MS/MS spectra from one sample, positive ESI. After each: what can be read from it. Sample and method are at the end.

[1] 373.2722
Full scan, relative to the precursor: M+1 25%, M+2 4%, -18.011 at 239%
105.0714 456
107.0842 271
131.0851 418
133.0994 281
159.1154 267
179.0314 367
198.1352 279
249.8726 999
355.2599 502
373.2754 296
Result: The ion is C24H37O3+. A better scan would help confirm this. Retention time: 676 s. Collision energy 15.

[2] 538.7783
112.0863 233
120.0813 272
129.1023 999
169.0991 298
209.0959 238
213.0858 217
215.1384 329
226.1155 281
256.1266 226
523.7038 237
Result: Small ions: 120.0813 C8H10N+. Commonly read as 120.0813 (phenylalanine immonium), though other structures fit. The spectrum may be mixed. Retention time: 478 s. Collision energy 15.

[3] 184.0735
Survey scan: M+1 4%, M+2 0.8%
104.1084 146
125.0002 999 C2H6O4P+ loss of C3H9N
128.0598 75
128.0638 57
129.0680 49
142.0780 40
152.0634 63
153.0729 44
166.0634 78 C5H13NO3P+ loss of H2O
184.0727 158 C5H15NO4P+ (precursor)
Result: Tentative composition C5H15NO4P+. A better scan would help confirm this. Retention time: 750 s. Collision energy 15.

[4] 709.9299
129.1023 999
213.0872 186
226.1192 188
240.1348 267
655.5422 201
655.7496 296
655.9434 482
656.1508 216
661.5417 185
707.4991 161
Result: Unassigned. The spectrum may be mixed. Retention time: 469 s. Collision energy 15.

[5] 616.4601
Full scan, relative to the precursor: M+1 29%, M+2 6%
117.0909 89 C6H13O2+
133.0866 608 C6H13O3+
134.0885 42
177.1122 259 C8H17O4+
415.2504 56
459.2780 179 C20H43O11+
599.4343 999 C30H63O11+ loss of NH3
600.4379 326
601.4423 51
616.4610 987 C30H66NO11+ (precursor)
Result: [M+NH4]+ of C30H62O11; a weak lead is CCCCCCCCCCOCCOCCOCCOCCOCCOCCOCCOCCOCCOCCO or something close to it. Class: Organooxygen compounds. Retention time: 757 s. Collision energy 15.
Chance of each structure for C30H62O11 [M+NH4]+: CCCCCCCCCCOCCOCCOCCOCCOCCOCCOCCOCCOCCOCCO, p=0.32 | other, p=0.68

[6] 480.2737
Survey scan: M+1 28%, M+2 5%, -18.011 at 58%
105.0694 504 C8H9+
126.0216 999 C2H8NO3S+
145.1018 514 C11H13+
159.1189 767
161.1332 523 C12H17+
185.1320 355 C14H17+
199.1498 324
239.1738 304
337.2540 307
355.2616 286 C24H35O2+
Result: Tentative composition C26H42NO5S+. Class: Steroids and steroid derivatives. Retention time: 643 s. Collision energy 15.

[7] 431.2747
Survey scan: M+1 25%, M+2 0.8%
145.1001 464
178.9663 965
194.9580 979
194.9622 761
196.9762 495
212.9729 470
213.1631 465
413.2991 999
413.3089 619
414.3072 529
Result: Unassigned. Retention time: 695 s. Collision energy 15.

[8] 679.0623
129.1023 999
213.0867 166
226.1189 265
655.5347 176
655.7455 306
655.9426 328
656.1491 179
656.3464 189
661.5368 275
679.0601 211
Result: No confident match or formula. The spectrum may be mixed. Retention time: 468 s. Collision energy 15.

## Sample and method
MS platform: Waters SYNAPT G2-S
